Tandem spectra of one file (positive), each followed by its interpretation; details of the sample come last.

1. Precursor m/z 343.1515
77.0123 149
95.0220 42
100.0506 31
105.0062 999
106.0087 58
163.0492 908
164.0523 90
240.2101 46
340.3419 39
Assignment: Composition C20H23O5+; not identified further. This scan alone may not settle the call. Much of the strong signal is not assigned to this ion. It comes off at 666 s.

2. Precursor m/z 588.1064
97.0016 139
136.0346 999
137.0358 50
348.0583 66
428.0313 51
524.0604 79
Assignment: Tentatively CCOC1OC(COP(=O)(O)OP(=O)(O)OCC2OC(n3cnc4c(N)ncnc43)C(O)C2O)C(O)C1O or a related isomer (C17H27N5O14P2, [M+H]+). This scan alone may not settle the call. It comes off at 91 s.
Possible structures for C17H27N5O14P2 [M+H]+ (probability): CCOC1OC(COP(=O)(O)OP(=O)(O)OCC2OC(n3cnc4c(N)ncnc43)C(O)C2O)C(O)C1O 57%; other 43%

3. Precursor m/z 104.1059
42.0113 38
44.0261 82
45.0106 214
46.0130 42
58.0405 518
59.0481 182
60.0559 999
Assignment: Likely Choline, C[N+](C)(C)CCO (C5H14NO, [M]+). This scan alone may not settle the call. It comes off at 25 s.
Possible structures for C5H14NO [M]+ (probability): Choline, C[N+](C)(C)CCO 84%; other 16%
Peak assignments: 59.0481 C3H7O+

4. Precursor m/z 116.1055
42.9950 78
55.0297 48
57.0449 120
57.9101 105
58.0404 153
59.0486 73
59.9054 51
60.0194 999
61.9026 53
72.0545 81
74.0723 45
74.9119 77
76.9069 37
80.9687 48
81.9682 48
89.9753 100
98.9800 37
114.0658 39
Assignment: Composition C6H14NO+; not identified further. This scan alone may not settle the call. Much of the strong signal is not assigned to this ion. It comes off at 663 s.

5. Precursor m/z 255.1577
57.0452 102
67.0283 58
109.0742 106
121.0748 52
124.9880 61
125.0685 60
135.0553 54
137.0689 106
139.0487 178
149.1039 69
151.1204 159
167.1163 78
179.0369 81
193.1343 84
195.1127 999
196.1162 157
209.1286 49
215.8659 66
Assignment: Composition C14H23O4+; not identified further. This scan alone may not settle the call. Much of the strong signal is not assigned to this ion. It comes off at 395 s.

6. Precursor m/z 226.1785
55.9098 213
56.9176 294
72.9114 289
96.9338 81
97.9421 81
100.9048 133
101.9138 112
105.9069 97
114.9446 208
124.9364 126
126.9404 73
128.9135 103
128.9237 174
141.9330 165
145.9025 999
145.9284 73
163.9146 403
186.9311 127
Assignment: Best ion formula, uncertain: C13H24NO2+. This ion alone may not settle the call. Much of the strong signal is not assigned to this ion. It comes off at 359 s.

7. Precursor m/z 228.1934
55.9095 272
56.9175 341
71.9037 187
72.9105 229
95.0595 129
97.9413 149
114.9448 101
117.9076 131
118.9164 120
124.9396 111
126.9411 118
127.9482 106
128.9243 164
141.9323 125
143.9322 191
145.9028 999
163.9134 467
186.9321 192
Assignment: Best ion formula, uncertain: C13H26NO2+. This scan alone may not settle the call. Much of the strong signal is not assigned to this ion. It comes off at 390 s.

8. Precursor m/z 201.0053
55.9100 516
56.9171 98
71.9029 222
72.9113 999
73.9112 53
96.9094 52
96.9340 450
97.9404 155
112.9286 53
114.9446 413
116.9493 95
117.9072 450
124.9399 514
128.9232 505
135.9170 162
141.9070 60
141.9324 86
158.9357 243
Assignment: Reads as inorganic or metal-containing ion. It comes off at 18 s.

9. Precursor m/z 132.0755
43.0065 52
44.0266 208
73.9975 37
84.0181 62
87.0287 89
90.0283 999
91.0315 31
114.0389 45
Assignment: Best ion formula, uncertain: C4H10N3O2+. It comes off at 28 s.

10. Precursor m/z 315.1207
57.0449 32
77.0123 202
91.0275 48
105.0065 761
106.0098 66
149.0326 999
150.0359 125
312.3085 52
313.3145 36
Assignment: Composition C18H19O5+; not identified further. This scan alone may not settle the call. Much of the strong signal is not assigned to this ion. It comes off at 668 s.

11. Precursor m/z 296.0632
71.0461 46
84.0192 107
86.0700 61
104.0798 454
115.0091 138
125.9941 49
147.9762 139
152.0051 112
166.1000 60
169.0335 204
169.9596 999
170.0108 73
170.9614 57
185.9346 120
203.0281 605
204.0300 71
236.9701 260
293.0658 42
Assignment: Best ion formula, uncertain: C8H20KNO6P+. This scan alone may not settle the call. Much of the strong signal is not assigned to this ion. It comes off at 35 s.

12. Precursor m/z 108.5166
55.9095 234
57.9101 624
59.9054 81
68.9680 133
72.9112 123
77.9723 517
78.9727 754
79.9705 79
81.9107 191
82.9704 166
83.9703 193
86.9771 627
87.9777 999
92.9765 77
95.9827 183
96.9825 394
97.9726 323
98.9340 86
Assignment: Reads as inorganic or metal-containing ion. It comes off at 376 s.

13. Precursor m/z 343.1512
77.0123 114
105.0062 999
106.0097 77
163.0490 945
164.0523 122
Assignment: Composition C20H23O5+; not identified further. This scan alone may not settle the call. Much of the strong signal is not assigned to this ion. It comes off at 506 s.

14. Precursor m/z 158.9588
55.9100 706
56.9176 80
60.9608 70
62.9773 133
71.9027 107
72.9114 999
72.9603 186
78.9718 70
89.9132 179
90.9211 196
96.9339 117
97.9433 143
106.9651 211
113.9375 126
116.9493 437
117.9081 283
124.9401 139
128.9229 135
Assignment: Reads as inorganic or metal-containing ion. It comes off at 10 s.

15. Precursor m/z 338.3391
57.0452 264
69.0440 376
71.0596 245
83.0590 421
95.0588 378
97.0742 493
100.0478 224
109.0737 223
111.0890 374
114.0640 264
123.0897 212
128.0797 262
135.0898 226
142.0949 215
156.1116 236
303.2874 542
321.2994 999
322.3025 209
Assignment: Best ion formula, uncertain: C22H44NO+. This scan alone may not settle the call. It comes off at 670 s.

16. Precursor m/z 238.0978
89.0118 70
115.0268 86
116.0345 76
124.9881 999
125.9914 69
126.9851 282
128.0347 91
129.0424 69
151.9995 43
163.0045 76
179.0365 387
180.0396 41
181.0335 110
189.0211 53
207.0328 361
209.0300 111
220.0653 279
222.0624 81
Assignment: Composition C13H17ClNO+; not identified further. This scan alone may not settle the call. Much of the strong signal is not assigned to this ion. It comes off at 243 s.

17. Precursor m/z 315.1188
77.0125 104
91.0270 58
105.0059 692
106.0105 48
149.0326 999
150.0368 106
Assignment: Best ion formula, uncertain: C18H19O5+. This scan alone may not settle the call. Much of the strong signal is not assigned to this ion. It comes off at 573 s.

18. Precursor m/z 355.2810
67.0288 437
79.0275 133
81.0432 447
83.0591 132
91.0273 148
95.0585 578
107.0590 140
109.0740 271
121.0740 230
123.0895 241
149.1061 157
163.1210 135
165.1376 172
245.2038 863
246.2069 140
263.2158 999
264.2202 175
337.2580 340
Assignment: Best ion formula, uncertain: C21H39O4+. This scan alone may not settle the call. Much of the strong signal is not assigned to this ion. It comes off at 583 s.

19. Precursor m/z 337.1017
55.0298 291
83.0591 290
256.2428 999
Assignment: Composition C18H18NaO5+; not identified further. This ion alone may not settle the call. It comes off at 659 s.

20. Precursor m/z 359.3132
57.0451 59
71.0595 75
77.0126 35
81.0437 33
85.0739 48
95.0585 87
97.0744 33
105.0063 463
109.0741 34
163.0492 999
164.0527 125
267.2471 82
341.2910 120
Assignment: Composition C21H43O4+; not identified further. This scan alone may not settle the call. Much of the strong signal is not assigned to this ion. It comes off at 649 s.

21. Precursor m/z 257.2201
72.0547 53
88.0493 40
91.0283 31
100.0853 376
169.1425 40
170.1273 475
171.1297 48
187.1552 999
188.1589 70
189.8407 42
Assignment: C14H29N2O2+; most likely C14H28N2O2 as [M+H]+. No structure assigned. This scan alone may not settle the call. It comes off at 306 s.
Possible structures for C14H28N2O2 [M+H]+ (probability): N-[6-(butanoylamino)hexyl]butanamide, CCCC(=O)NCCCCCCNC(=O)CCC 30%; other 70%

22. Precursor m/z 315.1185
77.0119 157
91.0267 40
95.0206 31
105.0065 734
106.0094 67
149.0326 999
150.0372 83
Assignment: Best ion formula, uncertain: C18H19O5+. This scan alone may not settle the call. Much of the strong signal is not assigned to this ion. It comes off at 644 s.

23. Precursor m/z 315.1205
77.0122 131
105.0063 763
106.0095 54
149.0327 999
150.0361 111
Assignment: Composition C18H19O5+; not identified further. This scan alone may not settle the call. Much of the strong signal is not assigned to this ion. It comes off at 456 s.

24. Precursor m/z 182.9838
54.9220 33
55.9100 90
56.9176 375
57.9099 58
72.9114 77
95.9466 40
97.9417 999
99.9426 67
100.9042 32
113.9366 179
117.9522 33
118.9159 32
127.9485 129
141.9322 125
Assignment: Reads as inorganic or metal-containing ion. It comes off at 20 s.

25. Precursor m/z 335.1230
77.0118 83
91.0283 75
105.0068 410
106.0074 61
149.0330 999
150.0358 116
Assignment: Composition C19H20NaO4+; not identified further. This ion alone may not settle the call. Much of the strong signal is not assigned to this ion. It comes off at 518 s.

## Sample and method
Sample origin: Mus musculus
Mass spectrometer: impact II
Material: brown adipose tissue
Method: reversed-phase C18, positive mode, Impact II QTOF
Data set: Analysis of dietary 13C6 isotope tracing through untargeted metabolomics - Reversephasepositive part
